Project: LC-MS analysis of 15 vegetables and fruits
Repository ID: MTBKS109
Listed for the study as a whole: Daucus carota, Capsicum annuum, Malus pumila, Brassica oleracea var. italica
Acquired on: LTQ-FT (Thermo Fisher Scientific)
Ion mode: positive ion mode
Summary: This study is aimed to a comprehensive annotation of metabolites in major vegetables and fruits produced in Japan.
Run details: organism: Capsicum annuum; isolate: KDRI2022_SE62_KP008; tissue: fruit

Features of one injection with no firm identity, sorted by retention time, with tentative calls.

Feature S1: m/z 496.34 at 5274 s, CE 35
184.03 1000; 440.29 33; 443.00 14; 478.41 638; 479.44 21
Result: Best ion formula, uncertain: C24H51NO7P+. This spectrum alone may not be enough to confirm it.

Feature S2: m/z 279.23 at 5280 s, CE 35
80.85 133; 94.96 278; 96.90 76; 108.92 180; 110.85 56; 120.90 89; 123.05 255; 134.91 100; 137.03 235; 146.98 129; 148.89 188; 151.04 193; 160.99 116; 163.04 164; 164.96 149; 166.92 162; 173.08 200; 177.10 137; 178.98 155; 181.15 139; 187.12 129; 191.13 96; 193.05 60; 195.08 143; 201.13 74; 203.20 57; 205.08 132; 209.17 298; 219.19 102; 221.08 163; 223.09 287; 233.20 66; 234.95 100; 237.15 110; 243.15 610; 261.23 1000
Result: Best ion formula, uncertain: C18H31O2+. This spectrum alone may not be enough to confirm it.

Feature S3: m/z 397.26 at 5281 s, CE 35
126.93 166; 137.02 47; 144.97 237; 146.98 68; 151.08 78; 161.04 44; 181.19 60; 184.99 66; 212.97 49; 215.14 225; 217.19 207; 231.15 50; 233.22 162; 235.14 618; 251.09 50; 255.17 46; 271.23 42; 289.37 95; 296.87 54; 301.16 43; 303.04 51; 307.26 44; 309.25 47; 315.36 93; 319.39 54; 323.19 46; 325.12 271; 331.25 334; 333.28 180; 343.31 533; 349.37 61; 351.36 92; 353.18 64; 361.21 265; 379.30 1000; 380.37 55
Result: Best ion formula, uncertain: C22H37O6+. This spectrum alone may not be enough to confirm it.

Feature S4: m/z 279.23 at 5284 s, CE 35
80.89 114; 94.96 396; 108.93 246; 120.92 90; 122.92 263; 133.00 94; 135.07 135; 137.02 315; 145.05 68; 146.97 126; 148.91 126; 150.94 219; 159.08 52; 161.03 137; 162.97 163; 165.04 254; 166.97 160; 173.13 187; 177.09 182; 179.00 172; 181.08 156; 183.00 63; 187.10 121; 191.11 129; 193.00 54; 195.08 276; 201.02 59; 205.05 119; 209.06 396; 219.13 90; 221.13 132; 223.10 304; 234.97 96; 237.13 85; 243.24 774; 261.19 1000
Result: Best ion formula, uncertain: C18H31O2+. This spectrum alone may not be enough to confirm it.

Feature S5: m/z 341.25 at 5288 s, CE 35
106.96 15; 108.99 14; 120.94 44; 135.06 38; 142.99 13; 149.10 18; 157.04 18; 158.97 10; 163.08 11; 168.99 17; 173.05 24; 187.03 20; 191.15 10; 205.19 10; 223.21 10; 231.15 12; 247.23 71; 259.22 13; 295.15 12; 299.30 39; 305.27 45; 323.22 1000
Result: Best ion formula, uncertain: C23H33O2+. This spectrum alone may not be enough to confirm it.

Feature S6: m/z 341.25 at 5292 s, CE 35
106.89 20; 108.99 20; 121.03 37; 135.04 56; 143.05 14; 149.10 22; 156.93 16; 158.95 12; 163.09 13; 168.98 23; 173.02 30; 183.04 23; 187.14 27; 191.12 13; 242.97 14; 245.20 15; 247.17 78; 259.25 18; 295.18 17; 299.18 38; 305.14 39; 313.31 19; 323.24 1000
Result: Best ion formula, uncertain: C23H33O2+. This spectrum alone may not be enough to confirm it. Estimated probability 0.77.

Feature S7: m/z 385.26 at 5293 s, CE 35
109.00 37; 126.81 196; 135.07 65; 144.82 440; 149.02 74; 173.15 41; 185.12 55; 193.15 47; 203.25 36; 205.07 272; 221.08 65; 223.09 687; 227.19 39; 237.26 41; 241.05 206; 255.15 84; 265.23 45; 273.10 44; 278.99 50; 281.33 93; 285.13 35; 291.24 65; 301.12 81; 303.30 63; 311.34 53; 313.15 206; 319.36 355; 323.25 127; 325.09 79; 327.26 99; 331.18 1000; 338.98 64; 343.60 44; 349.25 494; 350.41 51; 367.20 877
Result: Best ion formula, uncertain: C21H37O6+. This spectrum alone may not be enough to confirm it.

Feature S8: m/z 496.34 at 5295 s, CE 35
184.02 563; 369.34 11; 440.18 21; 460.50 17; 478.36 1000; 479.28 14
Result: Best ion formula, uncertain: C24H51NO7P+. This spectrum alone may not be enough to confirm it.
